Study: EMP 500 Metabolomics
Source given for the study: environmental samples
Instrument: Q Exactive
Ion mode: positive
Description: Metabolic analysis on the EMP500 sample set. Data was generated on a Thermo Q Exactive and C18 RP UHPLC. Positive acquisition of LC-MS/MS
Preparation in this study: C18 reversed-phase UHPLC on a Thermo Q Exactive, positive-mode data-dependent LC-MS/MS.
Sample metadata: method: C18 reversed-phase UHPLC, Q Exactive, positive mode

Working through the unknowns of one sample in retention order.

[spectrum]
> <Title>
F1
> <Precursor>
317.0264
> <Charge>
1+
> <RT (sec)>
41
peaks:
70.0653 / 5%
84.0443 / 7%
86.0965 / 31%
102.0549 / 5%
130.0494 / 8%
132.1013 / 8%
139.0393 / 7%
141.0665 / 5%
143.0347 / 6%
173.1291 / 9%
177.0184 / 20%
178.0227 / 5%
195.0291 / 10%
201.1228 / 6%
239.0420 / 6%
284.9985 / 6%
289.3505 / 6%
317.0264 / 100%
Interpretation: Candidate ion formulas, none certain: C11H13N2O5S2+, score 0.24. Fragments with one fitting formula: 139.0393 C7H7O3+, 130.0494 C5H8NO3+, 102.0549 C4H8NO2+, 86.0965 C5H12N+, 84.0443 C4H6NO+, 70.0653 C4H8N+. Often a marker: 86.0965 (leucine or isoleucine immonium), 84.0443 (glutamate or glutamine fragment), 70.0653 (proline immonium); isomers are possible.

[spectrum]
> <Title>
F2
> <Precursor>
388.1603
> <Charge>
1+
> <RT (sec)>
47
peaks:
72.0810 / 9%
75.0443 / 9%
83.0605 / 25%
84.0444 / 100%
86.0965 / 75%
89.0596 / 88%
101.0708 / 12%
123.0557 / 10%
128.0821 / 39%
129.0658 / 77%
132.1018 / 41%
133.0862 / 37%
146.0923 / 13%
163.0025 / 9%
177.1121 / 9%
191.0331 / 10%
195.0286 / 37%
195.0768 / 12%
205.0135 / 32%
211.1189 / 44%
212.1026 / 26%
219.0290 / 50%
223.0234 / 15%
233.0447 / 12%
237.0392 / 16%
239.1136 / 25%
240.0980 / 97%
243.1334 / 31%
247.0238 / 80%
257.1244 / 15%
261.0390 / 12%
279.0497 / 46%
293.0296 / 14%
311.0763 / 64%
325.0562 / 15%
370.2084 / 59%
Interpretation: Candidate ion formulas, none certain: C18H22N5O5+, score 0.12. Fragments with one fitting formula: 133.0862 C6H13O3+, 129.0658 C5H9N2O2+, 101.0708 C4H9N2O+, 89.0596 C4H9O2+, 86.0965 C5H12N+, 84.0444 C4H6NO+, 83.0605 C4H7N2+, 75.0443 C3H7O2+, 72.0810 C4H10N+. Often a marker: 133.0862 (polyethylene glycol unit), 89.0596 (polyethylene glycol unit), 86.0965 (leucine or isoleucine immonium); isomers are possible.

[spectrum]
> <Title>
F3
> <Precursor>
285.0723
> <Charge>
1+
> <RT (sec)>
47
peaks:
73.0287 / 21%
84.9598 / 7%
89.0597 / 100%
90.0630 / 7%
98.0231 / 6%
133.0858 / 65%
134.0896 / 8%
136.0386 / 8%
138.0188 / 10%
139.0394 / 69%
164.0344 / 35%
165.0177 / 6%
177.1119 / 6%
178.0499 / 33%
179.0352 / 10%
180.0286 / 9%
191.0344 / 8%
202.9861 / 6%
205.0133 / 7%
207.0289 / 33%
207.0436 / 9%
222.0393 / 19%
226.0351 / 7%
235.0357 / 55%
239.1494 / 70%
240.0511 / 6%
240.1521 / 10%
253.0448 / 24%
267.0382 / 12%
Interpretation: Best ion formula, uncertain: C11H13N2O7+. Another ion of the same compound would help confirm this.
Fragment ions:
- 267.0382: C11H9NO7+•
- 253.0448: C10H9N2O6+ (CH4O lost)
- 240.0511: C10H10NO6+ (CH3NO lost)
- 235.0357: C10H7N2O5+ (CH6O2 lost)
- 226.0351: C9H8NO6+ (C2H5NO lost)
- 222.0393: C10H8NO5+ (CH5NO2 lost)
- 207.0289: C10H7O5+ (CH6N2O2 lost)
- 191.0344: C10H7O4+ (CH6N2O3 lost)
- 180.0286: C8H6NO4+
- 178.0499: C9H8NO3+
- 165.0177: C8H5O4+
- 164.0344: C8H6NO3+
- 139.0394: C7H7O3+
- 138.0188: C6H4NO3+
- 136.0386: C7H6NO2+
- 98.0231: C4H4NO2+
- 89.0597: C4H9O2+
- 73.0287: C3H5O2+

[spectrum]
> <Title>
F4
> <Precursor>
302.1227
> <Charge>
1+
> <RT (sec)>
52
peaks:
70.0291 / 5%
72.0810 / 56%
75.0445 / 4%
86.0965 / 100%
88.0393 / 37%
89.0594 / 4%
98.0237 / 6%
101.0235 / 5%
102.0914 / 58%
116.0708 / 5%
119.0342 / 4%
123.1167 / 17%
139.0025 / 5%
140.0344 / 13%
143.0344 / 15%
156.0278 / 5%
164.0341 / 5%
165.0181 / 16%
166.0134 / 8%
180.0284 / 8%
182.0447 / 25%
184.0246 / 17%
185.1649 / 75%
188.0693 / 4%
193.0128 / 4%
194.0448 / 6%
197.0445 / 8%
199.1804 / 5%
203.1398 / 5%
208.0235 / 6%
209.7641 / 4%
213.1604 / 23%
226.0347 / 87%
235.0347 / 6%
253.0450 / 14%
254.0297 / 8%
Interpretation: Fragments with one fitting formula: 140.0344 C6H6NO3+, 123.1167 C9H15+, 101.0235 C4H5O3+, 98.0237 C4H4NO2+, 88.0393 C3H6NO2+, 86.0965 C5H12N+, 72.0810 C4H10N+, 70.0291 C3H4NO+. Often a marker: 86.0965 (leucine or isoleucine immonium); isomers are possible.

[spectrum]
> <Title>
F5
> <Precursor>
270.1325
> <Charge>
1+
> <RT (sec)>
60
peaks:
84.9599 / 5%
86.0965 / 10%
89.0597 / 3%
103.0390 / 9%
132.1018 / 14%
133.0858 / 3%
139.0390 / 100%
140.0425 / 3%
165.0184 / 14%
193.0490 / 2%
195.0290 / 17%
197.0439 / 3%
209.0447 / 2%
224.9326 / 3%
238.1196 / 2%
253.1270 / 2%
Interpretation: Ion C13H20NO5+, likely [M+H]+ of C13H19NO5; structure open. Likely class: Carboxylic acids and derivatives. This scan alone may not settle the call.
Fragment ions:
- 139.0390: C7H7O3+
- 132.1018: C6H14NO2+
- 103.0390: C4H7O3+
- 86.0965: C5H12N+
Structure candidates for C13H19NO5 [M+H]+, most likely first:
- COC(=O)C(NCC(O)C(O)CO)c1ccccc1 (in silico): 0.11
- O=C(O)C(Cc1ccccc1)NCC(O)C(O)CO: 0.03
- not listed: 0.86

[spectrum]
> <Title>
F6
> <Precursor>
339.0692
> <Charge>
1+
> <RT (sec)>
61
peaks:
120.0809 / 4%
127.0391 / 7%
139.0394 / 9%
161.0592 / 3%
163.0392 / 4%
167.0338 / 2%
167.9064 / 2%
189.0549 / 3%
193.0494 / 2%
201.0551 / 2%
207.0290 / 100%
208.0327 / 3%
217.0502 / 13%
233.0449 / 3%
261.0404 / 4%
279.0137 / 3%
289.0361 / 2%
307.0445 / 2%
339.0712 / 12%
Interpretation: Candidate ion formulas, none certain: C15H15O9+, score 0.37. Precursor loses C5H8O4 to 207.0290. Fragments with one fitting formula: 139.0394 C7H7O3+, 127.0391 C6H7O3+.

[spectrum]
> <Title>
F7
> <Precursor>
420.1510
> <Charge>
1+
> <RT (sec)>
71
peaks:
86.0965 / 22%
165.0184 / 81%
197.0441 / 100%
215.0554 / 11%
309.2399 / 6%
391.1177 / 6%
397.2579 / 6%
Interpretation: Candidate ion formulas, none certain: C17H26NO11+, score 0.11. Fragments with one fitting formula: 86.0965 C5H12N+. Often a marker: 86.0965 (leucine or isoleucine immonium); isomers are possible.

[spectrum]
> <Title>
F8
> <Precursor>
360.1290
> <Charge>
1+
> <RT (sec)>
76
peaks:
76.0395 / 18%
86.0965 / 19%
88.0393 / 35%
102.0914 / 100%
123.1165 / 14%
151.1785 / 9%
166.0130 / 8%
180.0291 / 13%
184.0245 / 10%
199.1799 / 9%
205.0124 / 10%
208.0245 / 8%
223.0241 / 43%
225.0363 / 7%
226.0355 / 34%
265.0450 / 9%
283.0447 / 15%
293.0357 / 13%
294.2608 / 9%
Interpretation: Fragments with one fitting formula: 123.1165 C9H15+, 88.0393 C3H6NO2+, 86.0965 C5H12N+, 76.0395 C2H6NO2+. Often a marker: 86.0965 (leucine or isoleucine immonium); isomers are possible.

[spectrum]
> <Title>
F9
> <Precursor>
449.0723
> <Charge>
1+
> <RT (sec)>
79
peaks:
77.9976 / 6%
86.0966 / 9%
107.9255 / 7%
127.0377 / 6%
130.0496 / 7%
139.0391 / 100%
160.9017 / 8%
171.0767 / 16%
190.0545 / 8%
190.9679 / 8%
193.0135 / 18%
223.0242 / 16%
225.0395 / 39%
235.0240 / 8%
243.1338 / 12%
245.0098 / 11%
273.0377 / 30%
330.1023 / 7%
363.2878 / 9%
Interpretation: Fragments with one fitting formula: 130.0496 C5H8NO3+, 86.0966 C5H12N+.

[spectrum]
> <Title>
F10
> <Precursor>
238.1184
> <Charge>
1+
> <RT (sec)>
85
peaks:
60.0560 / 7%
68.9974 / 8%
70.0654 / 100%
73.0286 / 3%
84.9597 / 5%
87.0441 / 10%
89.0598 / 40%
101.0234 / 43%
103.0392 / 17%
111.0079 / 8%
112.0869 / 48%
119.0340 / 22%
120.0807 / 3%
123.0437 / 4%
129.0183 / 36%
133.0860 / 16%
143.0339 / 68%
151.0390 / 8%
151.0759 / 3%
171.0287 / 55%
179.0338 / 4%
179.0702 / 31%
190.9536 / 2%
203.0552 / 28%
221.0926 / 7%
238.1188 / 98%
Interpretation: Fragments with one fitting formula: 111.0079 C5H3O3+, 103.0392 C4H7O3+, 101.0234 C4H5O3+, 89.0598 C4H9O2+, 87.0441 C4H7O2+, 70.0654 C4H8N+. Often a marker: 89.0598 (polyethylene glycol unit), 70.0654 (proline immonium); isomers are possible.

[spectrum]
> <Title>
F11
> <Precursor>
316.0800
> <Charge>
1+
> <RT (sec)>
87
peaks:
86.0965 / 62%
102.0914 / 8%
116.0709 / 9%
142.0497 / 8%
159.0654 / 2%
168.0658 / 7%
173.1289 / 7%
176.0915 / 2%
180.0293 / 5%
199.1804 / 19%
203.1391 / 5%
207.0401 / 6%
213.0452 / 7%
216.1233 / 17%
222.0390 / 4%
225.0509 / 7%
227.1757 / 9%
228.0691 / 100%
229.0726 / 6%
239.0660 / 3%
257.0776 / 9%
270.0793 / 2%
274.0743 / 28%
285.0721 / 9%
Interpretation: Fragments with one fitting formula: 168.0658 C8H10NO3+, 142.0497 C6H8NO3+, 116.0709 C5H10NO2+, 86.0965 C5H12N+. Often a marker: 86.0965 (leucine or isoleucine immonium); isomers are possible.

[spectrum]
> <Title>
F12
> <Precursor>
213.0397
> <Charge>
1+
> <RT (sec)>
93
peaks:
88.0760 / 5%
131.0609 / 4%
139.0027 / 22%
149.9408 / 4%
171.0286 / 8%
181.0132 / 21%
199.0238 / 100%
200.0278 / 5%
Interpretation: Ion C9H9O6+, likely [M+H]+ of C9H8O6; structure open.
Fragment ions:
- 199.0238: C8H7O6+ (CH2 lost)
- 181.0132: C8H5O5+ (CH4O lost)
- 171.0286: C7H7O5+ (C2H2O lost)
Structure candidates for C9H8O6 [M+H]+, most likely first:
- dimethyl 4-oxopyran-3,5-dicarboxylate, COC(=O)c1cocc(C(=O)OC)c1=O: 0.24
- dimethyl 6-oxopyran-3,4-dicarboxylate, COC(=O)c1coc(=O)cc1C(=O)OC: 0.05
- not listed: 0.71

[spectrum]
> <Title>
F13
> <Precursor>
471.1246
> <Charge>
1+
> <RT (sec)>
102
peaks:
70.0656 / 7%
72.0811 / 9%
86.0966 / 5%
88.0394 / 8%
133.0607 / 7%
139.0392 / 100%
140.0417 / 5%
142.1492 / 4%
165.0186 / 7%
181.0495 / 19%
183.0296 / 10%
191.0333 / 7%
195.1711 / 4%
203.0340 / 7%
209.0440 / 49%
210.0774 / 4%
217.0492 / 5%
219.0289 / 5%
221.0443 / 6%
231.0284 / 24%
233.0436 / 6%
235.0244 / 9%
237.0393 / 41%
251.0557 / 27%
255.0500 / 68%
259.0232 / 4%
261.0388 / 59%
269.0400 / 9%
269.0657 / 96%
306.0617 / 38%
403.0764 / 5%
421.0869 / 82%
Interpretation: Candidate ion formulas, none certain: C19H23N2O12+, score 0.21. Fragments with one fitting formula: 139.0392 C7H7O3+, 88.0394 C3H6NO2+, 86.0966 C5H12N+, 72.0811 C4H10N+, 70.0656 C4H8N+.

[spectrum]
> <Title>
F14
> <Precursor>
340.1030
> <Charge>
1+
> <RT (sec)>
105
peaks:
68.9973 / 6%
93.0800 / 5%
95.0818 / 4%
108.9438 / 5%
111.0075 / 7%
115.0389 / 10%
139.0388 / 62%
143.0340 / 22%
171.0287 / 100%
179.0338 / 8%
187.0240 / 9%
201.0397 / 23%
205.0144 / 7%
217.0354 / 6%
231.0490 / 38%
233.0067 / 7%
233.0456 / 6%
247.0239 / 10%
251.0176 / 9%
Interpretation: Best ion formula, uncertain: C15H18NO8+. This scan alone may not settle the call.
Fragment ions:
- 251.0176: C11H7O7+ (C4H11NO lost)
- 247.0239: C12H7O6+ (C3H11NO2 lost)
- 233.0456: C12H9O5+
- 231.0490: C9H11O7+
- 217.0354: C8H9O7+
- 201.0397: C8H9O6+
- 187.0240: C7H7O6+
- 179.0338: C9H7O4+
- 171.0287: C7H7O5+
- 143.0340: C6H7O4+
- 139.0388: C7H7O3+
- 115.0389: C5H7O3+
- 111.0075: C5H3O3+
- 68.9973: C3HO2+

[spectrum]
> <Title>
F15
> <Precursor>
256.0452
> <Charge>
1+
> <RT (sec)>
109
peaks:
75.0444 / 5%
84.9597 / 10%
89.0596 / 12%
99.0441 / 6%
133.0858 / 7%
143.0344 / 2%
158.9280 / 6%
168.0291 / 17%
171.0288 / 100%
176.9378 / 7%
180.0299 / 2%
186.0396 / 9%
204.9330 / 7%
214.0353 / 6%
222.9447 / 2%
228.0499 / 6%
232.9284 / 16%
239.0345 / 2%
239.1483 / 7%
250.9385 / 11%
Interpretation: Ion C10H10NO7+, likely [M+H]+ of C10H9NO7; structure open.
Fragment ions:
- 228.0499: C9H10NO6+ (CO lost)
- 214.0353: C8H8NO6+ (C2H2O lost)
- 186.0396: C7H8NO5+ (C3H2O2 lost)
- 171.0288: C7H7O5+ (C3H3NO2 lost)
- 168.0291: C7H6NO4+ (C3H4O3 lost)
- 99.0441: C5H7O2+

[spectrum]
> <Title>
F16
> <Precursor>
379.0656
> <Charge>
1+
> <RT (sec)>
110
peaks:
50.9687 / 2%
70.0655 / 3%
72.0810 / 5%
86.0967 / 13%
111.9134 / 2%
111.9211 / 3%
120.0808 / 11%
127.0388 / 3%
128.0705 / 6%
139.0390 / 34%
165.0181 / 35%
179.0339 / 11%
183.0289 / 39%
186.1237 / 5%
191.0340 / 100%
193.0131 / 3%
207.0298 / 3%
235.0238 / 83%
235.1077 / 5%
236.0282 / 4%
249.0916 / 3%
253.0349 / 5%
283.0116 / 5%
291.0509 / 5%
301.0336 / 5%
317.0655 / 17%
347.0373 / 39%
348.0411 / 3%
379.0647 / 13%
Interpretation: Fragments with one fitting formula: 120.0808 C8H10N+, 86.0967 C5H12N+, 72.0810 C4H10N+.
